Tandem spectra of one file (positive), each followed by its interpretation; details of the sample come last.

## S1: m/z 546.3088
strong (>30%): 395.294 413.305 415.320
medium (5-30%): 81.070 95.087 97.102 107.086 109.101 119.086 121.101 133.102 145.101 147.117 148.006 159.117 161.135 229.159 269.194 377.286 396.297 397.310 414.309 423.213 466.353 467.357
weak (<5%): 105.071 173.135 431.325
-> Best ion formula, uncertain: C27H48NO8S+. A better scan would help confirm this. Eluted at 4.7 min.

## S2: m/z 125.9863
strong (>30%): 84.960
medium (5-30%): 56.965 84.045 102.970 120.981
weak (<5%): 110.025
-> Probably not a sample metabolite as such: calcium adduct ion, CaC3H4NO2+. Eluted at 4.7 min.

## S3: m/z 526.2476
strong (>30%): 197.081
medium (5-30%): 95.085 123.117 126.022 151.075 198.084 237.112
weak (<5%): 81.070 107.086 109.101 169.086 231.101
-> By mass alone: 123.117 C9H15+, 95.085 C7H11+. Eluted at 4.6 min.

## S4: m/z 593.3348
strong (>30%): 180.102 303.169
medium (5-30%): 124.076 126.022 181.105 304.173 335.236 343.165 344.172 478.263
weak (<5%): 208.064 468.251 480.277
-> Tentatively Urobilinogen, CCC1=C(C)C(Cc2[nH]c(Cc3[nH]c(CC4NC(=O)C(C)=C4CC)c(C)c3CCC(=O)O)c(CCC(=O)O)c2C)NC1=O (C33H44N4O6, [M+H]+). Likely class: Tetrapyrroles and derivatives. Eluted at 4.7 min.
Possible structures for C33H44N4O6 [M+H]+ (probability): Urobilinogen, CCC1=C(C)C(Cc2[nH]c(Cc3[nH]c(CC4NC(=O)C(C)=C4CC)c(C)c3CCC(=O)O)c(CCC(=O)O)c2C)NC1=O 61%; CCC1=C(C)C(Cc2[nH]c(Cc3[nH]c(CC4NC(=O)C(CC)=C4C)c(C)c3CCC(=O)O)c(CCC(=O)O)c2C)NC1=O 9%; not listed 30%
Peak assignments: 343.165 C19H23N2O4+; 335.236 C24H31O+; 303.169 C17H23N2O3+; 180.102 C10H14NO2+; 124.076 C7H10NO+

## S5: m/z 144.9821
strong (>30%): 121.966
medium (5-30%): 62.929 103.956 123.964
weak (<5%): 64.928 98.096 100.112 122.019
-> Likely inorganic or metal-containing ion. Eluted at 4.8 min.

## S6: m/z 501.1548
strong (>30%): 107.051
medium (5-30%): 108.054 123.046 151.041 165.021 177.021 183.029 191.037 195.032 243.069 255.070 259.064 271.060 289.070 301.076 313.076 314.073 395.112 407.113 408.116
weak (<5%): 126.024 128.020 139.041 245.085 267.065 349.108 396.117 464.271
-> Composition C29H25O8+; not identified further. A better scan would help confirm this. Eluted at 4.7 min.

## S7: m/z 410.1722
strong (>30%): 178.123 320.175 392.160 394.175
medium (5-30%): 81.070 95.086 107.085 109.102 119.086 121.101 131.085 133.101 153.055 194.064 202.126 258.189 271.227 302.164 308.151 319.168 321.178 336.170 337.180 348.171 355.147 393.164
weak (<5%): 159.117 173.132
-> Neutral losses: H2O to 392.160. By mass alone: 133.101 C10H13+, 131.085 C10H11+, 121.101 C9H13+, 119.086 C9H11+, 107.085 C8H11+, 95.086 C7H11+, 81.070 C6H9+. Ranked ion formulas (unconfirmed): C22H24N3O5+ 0.20; C17H29N3NaO5S+ 0.14. Eluted at 4.7 min.

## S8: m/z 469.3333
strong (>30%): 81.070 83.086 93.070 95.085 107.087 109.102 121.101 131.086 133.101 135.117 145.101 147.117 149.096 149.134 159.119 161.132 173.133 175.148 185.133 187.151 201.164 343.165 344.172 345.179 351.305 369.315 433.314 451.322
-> Likely formula C30H44O4 ([M+H]+, ion C30H45O4+). A better scan would help confirm this. Eluted at 4.6 min.
Peak assignments: 451.322 C30H43O3+ loss of H2O; 369.315 C26H41O+ loss of C4H4O3; 351.305 C26H39+ loss of C4H6O4; 201.164 C15H21+; 185.133 C14H17+; 175.148 C13H19+; 173.133 C13H17+; 161.132 C12H17+; 149.096 C10H13O+; 147.117 C11H15+; 145.101 C11H13+; 135.117 C10H15+; 133.101 C10H13+; 131.086 C10H11+; 121.101 C9H13+; 95.085 C7H11+; 93.070 C7H9+; 83.086 C6H11+; 81.070 C6H9+

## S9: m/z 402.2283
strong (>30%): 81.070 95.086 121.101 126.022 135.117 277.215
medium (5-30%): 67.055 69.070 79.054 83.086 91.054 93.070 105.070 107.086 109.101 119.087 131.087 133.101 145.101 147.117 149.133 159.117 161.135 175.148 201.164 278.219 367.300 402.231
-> Tentatively the lipid FA 18:3;O amide of taurine (C20H35NO5S, [M+H]+). Eluted at 4.7 min.
Peak assignments: 402.231 precursor; 277.215 C18H29O2+ loss of C2H7NO3S; 201.164 C15H21+; 175.148 C13H19+; 159.117 C12H15+; 149.133 C11H17+; 147.117 C11H15+; 145.101 C11H13+; 135.117 C10H15+; 133.101 C10H13+; 126.022 C2H8NO3S+; 121.101 C9H13+; 109.101 C8H13+; 107.086 C8H11+; 105.070 C8H9+; 95.086 C7H11+; 93.070 C7H9+; 91.054 C7H7+; 83.086 C6H11+; 81.070 C6H9+; 79.054 C6H7+; 69.070 C5H9+; 67.055 C5H7+

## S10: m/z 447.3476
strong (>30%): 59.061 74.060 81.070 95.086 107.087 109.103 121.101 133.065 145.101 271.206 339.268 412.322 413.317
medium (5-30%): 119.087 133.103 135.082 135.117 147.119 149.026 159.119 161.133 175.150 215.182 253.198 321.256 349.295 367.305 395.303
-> Best ion formula, uncertain: C28H47O4+. A better scan would help confirm this. Much of the strong signal is not assigned to this ion. Eluted at 4.8 min.

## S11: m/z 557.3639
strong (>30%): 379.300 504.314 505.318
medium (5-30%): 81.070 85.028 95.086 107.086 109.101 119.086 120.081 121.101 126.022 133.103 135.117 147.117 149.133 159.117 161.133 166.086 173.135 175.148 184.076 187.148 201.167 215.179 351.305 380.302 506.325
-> Likely formula C29H49NO6S ([M+NH4]+, ion C29H53N2O6S+). Likely class: Steroids and steroid derivatives. Eluted at 4.7 min.
Peak assignments: 504.314 C29H46NO4S+ loss of 2 H2O + NH3; 351.305 C26H39+; 215.179 C16H23+; 201.167 C12H25S+; 187.148 C14H19+; 184.076 C12H10NO+; 175.148 C13H19+; 173.135 C10H21S+; 166.086 C9H12NO2+; 161.133 C12H17+; 159.117 C12H15+; 149.133 C11H17+; 147.117 C11H15+; 135.117 C10H15+; 126.022 C2H8NO3S+; 121.101 C9H13+; 120.081 C8H10N+; 119.086 C9H11+; 109.101 C8H13+; 107.086 C8H11+; 95.086 C7H11+; 85.028 C4H5O2+; 81.070 C6H9+

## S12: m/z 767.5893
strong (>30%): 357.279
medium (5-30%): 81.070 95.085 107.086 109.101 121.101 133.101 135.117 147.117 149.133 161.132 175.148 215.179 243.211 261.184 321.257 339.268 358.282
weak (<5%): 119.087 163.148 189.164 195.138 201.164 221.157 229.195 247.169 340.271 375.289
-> By mass alone: 161.132 C12H17+, 149.133 C11H17+, 147.117 C11H15+, 135.117 C10H15+, 133.101 C10H13+, 121.101 C9H13+, 109.101 C8H13+, 107.086 C8H11+, 95.085 C7H11+, 81.070 C6H9+. Eluted at 4.7 min.

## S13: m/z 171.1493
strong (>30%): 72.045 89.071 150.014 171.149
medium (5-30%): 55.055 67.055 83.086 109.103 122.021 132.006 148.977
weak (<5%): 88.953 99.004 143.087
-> Tentatively 3-Cyclohexyl-1,1-dimethylurea, CN(C)C(=O)NC1CCCCC1 (C9H18N2O, [M+H]+). Eluted at 4.6 min.
Possible structures for C9H18N2O [M+H]+ (probability): 3-Cyclohexyl-1,1-dimethylurea, CN(C)C(=O)NC1CCCCC1 62%; not listed 38%
Peak assignments: 171.149 precursor; 89.071 C3H9N2O+ loss of C6H10; 83.086 C6H11+ loss of C3H8N2O; 72.045 C3H6NO+ loss of C6H13N; 67.055 C5H7+ loss of C4H12N2O; 55.055 C4H7+ loss of C5H12N2O

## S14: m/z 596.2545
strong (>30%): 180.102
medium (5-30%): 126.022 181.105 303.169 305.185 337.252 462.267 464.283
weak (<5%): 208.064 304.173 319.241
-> Best ion formula, uncertain: C26H46NO10S2+. Eluted at 4.6 min.
Peak assignments: 462.267 C22H40NO9+ loss of C4H6OS2; 337.252 C24H33O+; 180.102 C10H14NO2+; 126.022 C2H8NO3S+

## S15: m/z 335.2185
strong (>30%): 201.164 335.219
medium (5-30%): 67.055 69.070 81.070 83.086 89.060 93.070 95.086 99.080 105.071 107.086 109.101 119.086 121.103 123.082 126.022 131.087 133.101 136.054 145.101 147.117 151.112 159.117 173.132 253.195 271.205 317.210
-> Likely formula C18H32O4 ([M+Na]+, ion C18H32NaO4+). A better scan would help confirm this. Eluted at 4.8 min.
Peak assignments: 335.219 precursor; 317.210 C18H30NaO3+ loss of H2O; 201.164 C15H21+ loss of C3H11NaO4; 173.132 C13H17+ loss of C5H15NaO4; 159.117 C12H15+ loss of C6H17NaO4; 151.112 C10H15O+ loss of C8H17NaO3; 147.117 C11H15+ loss of C7H17NaO4; 145.101 C11H13+ loss of C7H19NaO4; 133.101 C10H13+; 119.086 C9H11+; 109.101 C8H13+; 107.086 C8H11+; 99.080 C6H11O+; 95.086 C7H11+; 93.070 C7H9+; 83.086 C6H11+; 81.070 C6H9+; 69.070 C5H9+; 67.055 C5H7+

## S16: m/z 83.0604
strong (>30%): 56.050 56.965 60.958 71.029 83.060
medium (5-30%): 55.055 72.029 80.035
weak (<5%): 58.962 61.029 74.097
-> Composition C4H7N2+; not identified further. A better scan would help confirm this. Eluted at 4.6 min.

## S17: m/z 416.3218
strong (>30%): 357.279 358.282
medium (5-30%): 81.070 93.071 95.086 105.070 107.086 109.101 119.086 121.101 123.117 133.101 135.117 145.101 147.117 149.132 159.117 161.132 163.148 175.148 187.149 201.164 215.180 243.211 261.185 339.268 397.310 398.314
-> Best ion formula, uncertain: C27H43O3+. The selected precursor is its M+1 isotope peak. Eluted at 4.7 min.

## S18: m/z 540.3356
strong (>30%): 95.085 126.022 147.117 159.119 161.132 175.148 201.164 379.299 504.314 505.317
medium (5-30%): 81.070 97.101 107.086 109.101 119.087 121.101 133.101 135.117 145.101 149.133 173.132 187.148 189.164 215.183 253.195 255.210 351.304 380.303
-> Composition C29H50NO6S+; not identified further. Likely class: Steroids and steroid derivatives. A better scan would help confirm this. Eluted at 4.7 min.
Peak assignments: 504.314 C29H46NO4S+ loss of 2 H2O; 379.299 C27H39O+ loss of C2H11NO5S; 351.304 C26H39+ loss of C3H11NO6S; 255.210 C19H27+; 253.195 C19H25+; 215.183 C13H27S+; 201.164 C15H21+; 189.164 C14H21+; 187.148 C14H19+; 175.148 C13H19+; 173.132 C13H17+; 161.132 C12H17+; 149.133 C11H17+; 147.117 C11H15+; 145.101 C11H13+; 135.117 C10H15+; 133.101 C10H13+; 126.022 C2H8NO3S+; 121.101 C9H13+; 109.101 C8H13+; 107.086 C8H11+; 97.101 C7H13+; 95.085 C7H11+; 81.070 C6H9+

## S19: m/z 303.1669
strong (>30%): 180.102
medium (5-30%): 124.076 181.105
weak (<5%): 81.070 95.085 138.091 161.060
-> Ranked ion formulas (unconfirmed): C12H23N4O5+ 0.11. Eluted at 4.6 min.

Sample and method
Sample origin: Mus musculus
Instrument: Q-Exactive
Preparation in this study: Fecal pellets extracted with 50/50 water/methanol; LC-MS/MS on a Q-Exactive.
Sample metadata: extract: 50/50 water/methanol; genotype: LDLR knockout; setting: In chamber; cage: 2; latitude and longitude as deposited: 32.84 N, 117.26 W; time: collection 4; material: feces; treatment: intermittent hypoxia (IHH); dose: 8 weeks; medium: high-fat diet
Data set: Mouse Fecal Metabolites
